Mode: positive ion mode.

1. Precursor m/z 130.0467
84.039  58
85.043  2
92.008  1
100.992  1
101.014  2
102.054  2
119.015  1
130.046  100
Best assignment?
Ion formula C3H9NNaO3+; adduct and structure open. A better scan would help confirm this. It comes off at 0.3 min.

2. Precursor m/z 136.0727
91.050  12
118.062  2 C6H9NNa+ (H2O lost)
119.046  19 C6H8NaO+ (NH3 lost)
122.029  2
136.072  100 C6H11NNaO+ precursor
What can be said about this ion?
Likely formula C6H11NO ([M+Na]+, ion C6H11NNaO+). A better scan would help confirm this. It comes off at 0.4 min.
Ranked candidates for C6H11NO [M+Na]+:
- N-isopropylacrylamide, C=CC(=O)NC(C)C 0.29
- something else 0.71

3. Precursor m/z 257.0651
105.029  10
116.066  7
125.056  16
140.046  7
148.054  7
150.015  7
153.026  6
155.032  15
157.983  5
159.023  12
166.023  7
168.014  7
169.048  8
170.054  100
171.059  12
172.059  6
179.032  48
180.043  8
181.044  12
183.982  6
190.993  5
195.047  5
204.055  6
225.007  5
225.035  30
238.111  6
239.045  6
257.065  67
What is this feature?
Ion formula C11H13O7+; adduct and structure open. A better scan would help confirm this. Much of the strong signal is not assigned to this ion. It comes off at 0.4 min.

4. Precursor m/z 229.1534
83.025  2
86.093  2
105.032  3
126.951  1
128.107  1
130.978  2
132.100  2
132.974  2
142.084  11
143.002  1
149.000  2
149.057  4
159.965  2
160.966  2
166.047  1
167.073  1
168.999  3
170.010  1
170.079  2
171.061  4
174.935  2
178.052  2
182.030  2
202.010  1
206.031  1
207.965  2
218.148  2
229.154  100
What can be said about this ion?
Losses from the precursor: C3H9N to 170.079. Low-mass fragments fit 83.025 C3H3N2O+. No confident formula. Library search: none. It comes off at 0.4 min.

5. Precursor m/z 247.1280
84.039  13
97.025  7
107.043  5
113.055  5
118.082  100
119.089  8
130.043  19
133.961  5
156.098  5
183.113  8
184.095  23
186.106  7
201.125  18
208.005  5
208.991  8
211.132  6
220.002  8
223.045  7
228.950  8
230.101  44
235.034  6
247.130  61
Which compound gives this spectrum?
Likely formula C10H18N2O5 ([M+H]+, ion C10H19N2O5+). It comes off at 0.6 min.

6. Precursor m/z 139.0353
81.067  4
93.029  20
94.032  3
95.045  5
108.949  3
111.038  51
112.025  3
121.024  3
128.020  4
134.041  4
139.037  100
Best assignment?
Ion formula C5H8NaO3+; adduct and structure open. A better scan would help confirm this. It comes off at 1.4 min.

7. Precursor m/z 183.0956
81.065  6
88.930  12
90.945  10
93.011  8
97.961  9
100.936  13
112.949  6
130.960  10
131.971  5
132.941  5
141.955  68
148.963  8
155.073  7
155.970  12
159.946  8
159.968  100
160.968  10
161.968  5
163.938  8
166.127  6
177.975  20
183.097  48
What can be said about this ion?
Reads as inorganic or metal-containing ion. A better scan would help confirm this. It comes off at 1.4 min.

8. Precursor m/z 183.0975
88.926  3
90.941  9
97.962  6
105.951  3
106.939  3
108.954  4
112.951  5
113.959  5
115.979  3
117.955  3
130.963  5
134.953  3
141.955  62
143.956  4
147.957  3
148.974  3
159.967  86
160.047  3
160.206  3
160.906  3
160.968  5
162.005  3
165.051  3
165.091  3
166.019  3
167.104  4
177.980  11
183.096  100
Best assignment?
Reads as inorganic or metal-containing ion. It comes off at 1.5 min.

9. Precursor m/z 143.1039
79.050  2
81.066  2
83.058  2
83.080  1
85.061  16
90.943  2
97.096  9
98.102  3
107.081  16
108.088  1
108.954  1
113.959  4
114.965  1
120.037  2
125.059  2
125.092  59 C6H14NaO+ (H2O lost)
125.958  2
126.096  3
129.041  2
130.963  1
131.974  2
132.966  2
136.932  2
143.104  100 C6H16NaO2+ precursor
What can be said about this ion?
Tentative composition C6H16NaO2+. Another ion of the same compound would help confirm this. It comes off at 1.5 min.

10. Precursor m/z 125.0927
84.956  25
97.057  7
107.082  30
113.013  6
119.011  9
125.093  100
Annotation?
Tentative composition C6H14NaO+. A better scan would help confirm this. It comes off at 1.5 min.

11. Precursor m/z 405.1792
129.969  7
162.967  7
164.994  7
183.109  9
199.060  17
200.068  15
217.075  51 C15H9N2+ (C9H16O4 lost)
218.075  6
227.059  8
235.079  10
243.951  9
245.071  72 C16H9N2O+ (C8H16O3 lost)
246.077  11
247.119  9
250.867  6
263.080  100 C16H11N2O2+ (C8H14O2 lost)
266.086  7
270.090  7 C19H12NO+ (C5H13NO3 lost)
309.000  7
313.004  7
331.064  7
346.282  9
351.009  12
359.178  18 C23H23N2O2+ (CH2O2 lost)
380.229  9
389.069  6
403.221  7
405.177  8 C24H25N2O4+ precursor
What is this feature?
Tentative composition C24H25N2O4+. A better scan would help confirm this. It comes off at 1.5 min.

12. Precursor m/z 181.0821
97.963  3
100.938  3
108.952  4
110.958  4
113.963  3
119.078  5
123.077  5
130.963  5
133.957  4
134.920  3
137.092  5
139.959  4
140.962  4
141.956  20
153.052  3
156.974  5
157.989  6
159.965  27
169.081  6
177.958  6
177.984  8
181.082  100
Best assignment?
Reads as inorganic or metal-containing ion. A better scan would help confirm this. It comes off at 1.8 min.

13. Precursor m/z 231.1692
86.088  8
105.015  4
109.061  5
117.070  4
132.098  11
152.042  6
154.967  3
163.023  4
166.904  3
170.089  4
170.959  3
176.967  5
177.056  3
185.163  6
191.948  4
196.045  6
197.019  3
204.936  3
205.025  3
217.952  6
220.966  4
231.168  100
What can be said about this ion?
Tentative composition C11H23N2O3+. A better scan would help confirm this. It comes off at 1.9 min.

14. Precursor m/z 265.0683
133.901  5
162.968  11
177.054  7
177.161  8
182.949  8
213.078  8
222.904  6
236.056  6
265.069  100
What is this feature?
Ion formula C11H14NaO6+; adduct and structure open. Another ion of the same compound would help confirm this. It comes off at 1.9 min.

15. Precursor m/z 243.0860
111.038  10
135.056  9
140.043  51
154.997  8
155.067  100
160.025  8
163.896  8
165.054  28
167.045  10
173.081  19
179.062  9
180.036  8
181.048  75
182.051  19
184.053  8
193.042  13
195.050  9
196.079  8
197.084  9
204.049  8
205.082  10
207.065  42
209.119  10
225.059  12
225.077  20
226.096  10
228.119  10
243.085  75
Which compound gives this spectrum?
Likely formula C11H14O6 ([M+H]+, ion C11H15O6+). It comes off at 1.9 min.

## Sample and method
Species: Homo sapiens
MS platform: maXis
Sample: clinical group: healthy; material: skin
Dataset: DrugMetabolism
